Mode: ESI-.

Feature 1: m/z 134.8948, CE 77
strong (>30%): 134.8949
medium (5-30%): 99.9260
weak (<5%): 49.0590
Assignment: Reads as inorganic or metal-containing ion. This scan alone may not settle the call. Estimated probability 0.78. Eluted at 907 s.

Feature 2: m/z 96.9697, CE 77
strong (>30%): 78.9593 [CClO2- (H2O lost)] 96.9685
medium (5-30%): 60.0554 62.9634 79.9576
Assignment: Ion formula probably CH2ClO3-. This scan alone may not settle the call. Estimated probability 0.87. Eluted at 908 s.
Chance of each structure for CH3ClO3 [M-H]-: chloromethanetriol, OC(O)(O)Cl 0.21 | other 0.79

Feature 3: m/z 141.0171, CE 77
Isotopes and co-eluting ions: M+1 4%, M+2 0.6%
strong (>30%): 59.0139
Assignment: Probably not a sample metabolite as such: salt cluster ion, C4H6O4Na-. This scan alone may not settle the call. Estimated probability 0.95. Eluted at 908 s.

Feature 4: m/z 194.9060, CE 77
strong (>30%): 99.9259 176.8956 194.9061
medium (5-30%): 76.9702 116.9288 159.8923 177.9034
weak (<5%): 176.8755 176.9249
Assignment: Reads as inorganic or metal-containing ion. Estimated probability 0.80. Eluted at 909 s.

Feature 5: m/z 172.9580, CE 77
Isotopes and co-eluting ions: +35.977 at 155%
strong (>30%): 154.9477 [C2H3O4S2- (H2O lost)]
medium (5-30%): 76.9703 [CHO2S- (CH4O3S lost)] 131.0832 151.1097 172.9582 [precursor]
Assignment: Ion formula probably C2H5O5S2-. This scan alone may not settle the call. Estimated probability 0.86. Eluted at 909 s.

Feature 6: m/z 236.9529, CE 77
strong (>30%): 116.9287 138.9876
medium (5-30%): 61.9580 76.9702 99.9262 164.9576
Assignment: Reads as inorganic or metal-containing ion. Estimated probability 0.80. The spectrum may be mixed. Eluted at 909 s.

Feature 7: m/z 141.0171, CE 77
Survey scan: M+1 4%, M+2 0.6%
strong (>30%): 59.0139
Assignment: Probably not a sample metabolite as such: salt cluster ion, C4H6O4Na-. This scan alone may not settle the call. Estimated probability 0.95. Eluted at 911 s.

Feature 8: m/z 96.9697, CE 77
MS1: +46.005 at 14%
strong (>30%): 78.9592 [CClO2- (H2O lost)]
medium (5-30%): 76.9704 79.9573 96.9699 [precursor]
Assignment: Ion formula probably CH2ClO3-. This scan alone may not settle the call. Estimated probability 0.87. Eluted at 911 s.
Chance of each structure for CH3ClO3 [M-H]-: chloromethanetriol, OC(O)(O)Cl 0.21 | other 0.79

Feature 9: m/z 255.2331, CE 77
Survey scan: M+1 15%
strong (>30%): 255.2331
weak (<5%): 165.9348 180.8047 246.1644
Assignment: Composition C16H31O2-; not identified further. Eluted at 912 s.

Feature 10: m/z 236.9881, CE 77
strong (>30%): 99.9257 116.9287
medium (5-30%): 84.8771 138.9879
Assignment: Reads as inorganic or metal-containing ion. Estimated probability 0.80. The spectrum may be mixed. Eluted at 912 s.

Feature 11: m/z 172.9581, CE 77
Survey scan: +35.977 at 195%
strong (>30%): 154.9476 [C2H3O4S2- (H2O lost)]
medium (5-30%): 76.9702 [CHO2S- (CH4O3S lost)] 131.0821 172.9592 [precursor]
weak (<5%): 101.9647
Assignment: Ion formula probably C2H5O5S2-. This scan alone may not settle the call. Estimated probability 0.86. Eluted at 912 s.

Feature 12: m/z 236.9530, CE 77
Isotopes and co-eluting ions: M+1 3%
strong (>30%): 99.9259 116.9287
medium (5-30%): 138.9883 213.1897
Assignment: Reads as inorganic or metal-containing ion. Estimated probability 0.80. Eluted at 912 s.

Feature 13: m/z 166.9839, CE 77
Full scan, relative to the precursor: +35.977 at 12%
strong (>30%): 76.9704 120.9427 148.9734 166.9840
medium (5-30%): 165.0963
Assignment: Reads as inorganic or metal-containing ion. Estimated probability 0.80. Eluted at 913 s.

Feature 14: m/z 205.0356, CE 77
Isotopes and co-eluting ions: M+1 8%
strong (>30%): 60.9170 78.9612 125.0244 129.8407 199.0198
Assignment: Likely formula C7H10O7 ([M-H]-, ion C7H9O7-). Much of the strong signal is not assigned to this ion. Eluted at 913 s.

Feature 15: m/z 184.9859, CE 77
strong (>30%): 78.9591 [O3P- (C3H6O4 lost)] 96.9699 [H2O4P- (C3H4O3 lost)]
medium (5-30%): 53.9116 117.1334 166.9251
Assignment: Tentatively 3-phosphoglyceric acid, O=C(O)C(O)COP(=O)(O)O or a related isomer (C3H7O7P, [M-H]-). Estimated probability 0.52. Eluted at 913 s.
Chance of each structure for C3H7O7P [M-H]-: 3-phosphoglyceric acid, O=C(O)C(O)COP(=O)(O)O 0.41 | 2-phosphoglyceric acid, O=C(O)C(CO)OP(=O)(O)O 0.25 | other 0.34

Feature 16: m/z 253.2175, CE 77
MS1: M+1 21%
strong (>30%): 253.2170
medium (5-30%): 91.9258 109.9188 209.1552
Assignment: Likely formula C16H30O2 ([M-H]-, ion C16H29O2-). Eluted at 914 s.

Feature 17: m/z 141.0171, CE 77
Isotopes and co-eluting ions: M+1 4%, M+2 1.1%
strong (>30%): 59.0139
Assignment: Probably not a sample metabolite as such: salt cluster ion, C4H6O4Na-. This scan alone may not settle the call. Estimated probability 0.95. Eluted at 914 s.

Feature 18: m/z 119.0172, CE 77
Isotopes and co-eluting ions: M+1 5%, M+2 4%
strong (>30%): 76.9702 [CHO2S- (C3H6 lost)] 119.0170 [precursor]
medium (5-30%): 60.9753 [CHOS- (C3H6O lost)]
weak (<5%): 46.9008
Assignment: Ion formula probably C4H7O2S-. Likely class: Sulfonyls. Estimated probability 0.51. Eluted at 914 s.

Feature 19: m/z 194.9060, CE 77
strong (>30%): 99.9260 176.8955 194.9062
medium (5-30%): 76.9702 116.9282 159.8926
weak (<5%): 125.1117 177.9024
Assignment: Reads as inorganic or metal-containing ion. Estimated probability 0.80. Eluted at 915 s.

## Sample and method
Sample origin: Escherichia coli
Instrument: Thermo Orbitrap Exploris 240
Strain: clinical isolate
Dose: 4x MIC
Material: bacterial cell pellet
Time: 2 h
Title: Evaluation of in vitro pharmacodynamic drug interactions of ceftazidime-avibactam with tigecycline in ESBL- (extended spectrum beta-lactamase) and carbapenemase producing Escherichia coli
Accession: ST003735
